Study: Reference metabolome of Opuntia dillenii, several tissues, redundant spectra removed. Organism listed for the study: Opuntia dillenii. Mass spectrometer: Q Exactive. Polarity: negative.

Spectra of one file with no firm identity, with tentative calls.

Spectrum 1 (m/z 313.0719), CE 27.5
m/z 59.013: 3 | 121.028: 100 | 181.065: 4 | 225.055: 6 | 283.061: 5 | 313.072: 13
Unassigned.

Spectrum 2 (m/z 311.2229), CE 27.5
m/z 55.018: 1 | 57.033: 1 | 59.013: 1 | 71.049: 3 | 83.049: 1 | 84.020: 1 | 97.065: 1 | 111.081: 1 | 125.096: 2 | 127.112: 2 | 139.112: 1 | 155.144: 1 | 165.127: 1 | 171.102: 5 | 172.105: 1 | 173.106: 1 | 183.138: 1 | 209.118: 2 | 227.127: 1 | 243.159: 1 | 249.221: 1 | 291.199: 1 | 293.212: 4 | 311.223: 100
Precursor loses H2O to 293.212. Best ion formula, uncertain: C18H31O4-. This spectrum alone may not be enough to confirm it.

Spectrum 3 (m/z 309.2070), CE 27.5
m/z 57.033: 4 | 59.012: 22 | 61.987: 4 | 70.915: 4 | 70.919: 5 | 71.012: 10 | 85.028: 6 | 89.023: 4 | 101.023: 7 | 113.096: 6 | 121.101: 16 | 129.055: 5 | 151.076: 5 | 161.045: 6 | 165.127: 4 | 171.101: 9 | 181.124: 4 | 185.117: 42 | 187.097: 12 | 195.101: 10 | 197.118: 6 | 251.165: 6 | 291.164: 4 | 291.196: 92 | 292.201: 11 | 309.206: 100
Precursor loses H2O to 291.196. Composition C18H29O4-; not identified further.

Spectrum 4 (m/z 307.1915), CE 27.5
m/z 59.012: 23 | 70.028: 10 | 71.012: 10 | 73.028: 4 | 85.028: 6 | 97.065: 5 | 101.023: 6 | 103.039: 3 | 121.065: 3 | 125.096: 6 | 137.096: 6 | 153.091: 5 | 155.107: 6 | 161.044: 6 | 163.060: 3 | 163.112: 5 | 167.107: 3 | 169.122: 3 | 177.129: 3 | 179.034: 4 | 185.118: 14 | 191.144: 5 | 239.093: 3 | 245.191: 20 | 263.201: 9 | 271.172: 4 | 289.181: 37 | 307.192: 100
Precursor loses H2O to 289.181, CO2 to 263.201. Best ion formula, uncertain: C18H27O4-. This spectrum alone may not be enough to confirm it.

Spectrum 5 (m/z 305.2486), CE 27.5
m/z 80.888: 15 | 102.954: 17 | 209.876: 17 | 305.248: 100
Composition C20H33O2-; not identified further.

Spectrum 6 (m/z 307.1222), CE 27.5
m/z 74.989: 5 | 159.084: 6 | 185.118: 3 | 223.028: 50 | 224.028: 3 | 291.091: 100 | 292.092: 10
Candidate ion formulas, none certain: C13H23O6S-, score 0.14.

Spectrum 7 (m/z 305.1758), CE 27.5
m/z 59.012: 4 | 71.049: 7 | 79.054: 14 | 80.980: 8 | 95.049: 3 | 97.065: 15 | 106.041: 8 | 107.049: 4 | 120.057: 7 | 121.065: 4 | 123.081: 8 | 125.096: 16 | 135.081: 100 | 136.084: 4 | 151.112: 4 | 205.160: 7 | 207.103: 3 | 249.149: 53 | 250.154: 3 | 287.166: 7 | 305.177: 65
Fragments with one fitting formula: 120.057 C6H6N3-, 106.041 C5H4N3-.

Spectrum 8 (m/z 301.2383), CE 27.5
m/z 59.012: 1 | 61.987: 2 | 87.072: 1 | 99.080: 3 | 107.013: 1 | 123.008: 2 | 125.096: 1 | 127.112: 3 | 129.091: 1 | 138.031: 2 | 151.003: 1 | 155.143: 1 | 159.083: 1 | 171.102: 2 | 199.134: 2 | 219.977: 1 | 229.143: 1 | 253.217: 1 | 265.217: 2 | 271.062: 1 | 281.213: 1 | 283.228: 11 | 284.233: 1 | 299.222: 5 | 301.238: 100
Precursor loses H2O to 283.228, 2 H2O to 265.217. Candidate ion formulas, none certain: C17H33O4-, score 0.94.

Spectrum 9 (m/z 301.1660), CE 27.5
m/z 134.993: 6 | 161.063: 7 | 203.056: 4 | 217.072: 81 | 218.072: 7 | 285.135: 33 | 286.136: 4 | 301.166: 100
Candidate ion formulas, none certain: C15H25O6-, score 0.60. If right, neutral C15H26O6, [M-H]-.

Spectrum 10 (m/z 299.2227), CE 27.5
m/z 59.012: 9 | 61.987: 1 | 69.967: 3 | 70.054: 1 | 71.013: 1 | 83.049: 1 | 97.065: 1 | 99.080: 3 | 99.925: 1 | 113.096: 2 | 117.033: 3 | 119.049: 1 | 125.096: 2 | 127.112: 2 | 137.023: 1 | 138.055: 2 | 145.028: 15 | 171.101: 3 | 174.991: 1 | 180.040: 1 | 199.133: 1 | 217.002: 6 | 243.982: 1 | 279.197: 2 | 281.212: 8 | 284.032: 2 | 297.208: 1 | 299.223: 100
Precursor loses H2O to 281.212. Composition C17H31O4-; not identified further.

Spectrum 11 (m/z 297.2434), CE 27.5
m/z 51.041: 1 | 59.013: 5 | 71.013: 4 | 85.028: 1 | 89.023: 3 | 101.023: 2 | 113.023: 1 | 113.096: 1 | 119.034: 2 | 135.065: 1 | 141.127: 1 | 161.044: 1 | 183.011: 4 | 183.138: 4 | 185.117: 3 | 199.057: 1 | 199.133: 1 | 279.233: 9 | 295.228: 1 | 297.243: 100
Precursor loses H2O to 279.233. Composition C18H33O3-; not identified further.

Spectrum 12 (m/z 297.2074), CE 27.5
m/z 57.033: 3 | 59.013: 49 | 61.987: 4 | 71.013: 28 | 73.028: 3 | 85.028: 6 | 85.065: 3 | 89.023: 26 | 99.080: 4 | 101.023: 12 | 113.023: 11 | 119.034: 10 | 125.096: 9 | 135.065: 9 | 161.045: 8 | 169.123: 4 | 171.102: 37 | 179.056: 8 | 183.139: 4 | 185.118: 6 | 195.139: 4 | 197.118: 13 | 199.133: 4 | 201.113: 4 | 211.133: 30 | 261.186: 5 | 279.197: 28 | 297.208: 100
Precursor loses H2O to 279.197, 2 H2O to 261.186. Best ion formula, uncertain: C17H29O4-.

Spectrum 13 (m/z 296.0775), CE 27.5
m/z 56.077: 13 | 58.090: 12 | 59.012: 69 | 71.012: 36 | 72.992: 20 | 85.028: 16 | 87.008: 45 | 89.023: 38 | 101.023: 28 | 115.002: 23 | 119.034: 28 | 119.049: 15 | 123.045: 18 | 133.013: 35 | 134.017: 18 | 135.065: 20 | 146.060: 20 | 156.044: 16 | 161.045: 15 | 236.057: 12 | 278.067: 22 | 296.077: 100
Precursor loses H2O to 278.067, C2H4O2 to 236.057. Best ion formula, uncertain: C13H14NO7-.

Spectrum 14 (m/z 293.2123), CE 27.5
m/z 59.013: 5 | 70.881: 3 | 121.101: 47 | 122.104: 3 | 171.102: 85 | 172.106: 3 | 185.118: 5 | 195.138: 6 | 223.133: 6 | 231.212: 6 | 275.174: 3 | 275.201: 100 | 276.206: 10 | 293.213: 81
Precursor loses H2O to 275.201. Best ion formula, uncertain: C18H29O3-. This spectrum alone may not be enough to confirm it.

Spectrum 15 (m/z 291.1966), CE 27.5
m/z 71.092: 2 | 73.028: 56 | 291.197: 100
Best ion formula, uncertain: C18H27O3-.

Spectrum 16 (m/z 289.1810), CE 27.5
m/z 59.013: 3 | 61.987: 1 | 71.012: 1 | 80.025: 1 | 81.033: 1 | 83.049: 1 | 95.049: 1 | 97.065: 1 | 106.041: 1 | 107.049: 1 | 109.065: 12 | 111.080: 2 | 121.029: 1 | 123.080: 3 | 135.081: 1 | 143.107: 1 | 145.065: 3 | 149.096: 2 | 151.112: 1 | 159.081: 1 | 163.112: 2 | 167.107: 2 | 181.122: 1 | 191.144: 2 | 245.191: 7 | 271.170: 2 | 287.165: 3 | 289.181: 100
Precursor loses H2O to 271.170, CO2 to 245.191. Fragments with one fitting formula: 159.081 C11H11O-, 80.025 C3H2N3-.

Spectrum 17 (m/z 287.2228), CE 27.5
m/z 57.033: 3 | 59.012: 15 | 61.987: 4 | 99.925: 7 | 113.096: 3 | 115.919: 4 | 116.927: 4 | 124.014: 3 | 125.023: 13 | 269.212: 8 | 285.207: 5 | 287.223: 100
Precursor loses H2O to 269.212. Best ion formula, uncertain: C16H31O4-.

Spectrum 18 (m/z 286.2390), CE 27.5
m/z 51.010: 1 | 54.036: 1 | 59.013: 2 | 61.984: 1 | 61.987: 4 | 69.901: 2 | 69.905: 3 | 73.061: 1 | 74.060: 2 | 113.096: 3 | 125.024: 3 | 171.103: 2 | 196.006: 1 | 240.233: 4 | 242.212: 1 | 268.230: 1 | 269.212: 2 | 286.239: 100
Precursor loses NH3 to 269.212, CH2O2 to 240.233. Composition C16H32NO3-; not identified further.

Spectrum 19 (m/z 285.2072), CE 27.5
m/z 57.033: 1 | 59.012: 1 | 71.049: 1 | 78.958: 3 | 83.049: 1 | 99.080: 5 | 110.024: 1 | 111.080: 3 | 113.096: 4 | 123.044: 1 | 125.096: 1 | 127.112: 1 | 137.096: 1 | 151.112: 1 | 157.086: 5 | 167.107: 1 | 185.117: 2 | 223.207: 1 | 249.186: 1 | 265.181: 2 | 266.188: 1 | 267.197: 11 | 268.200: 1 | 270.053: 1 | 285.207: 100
Precursor loses H2O to 267.197. Ion C16H29O4-, likely [M-H]- of C16H30O4; structure open.
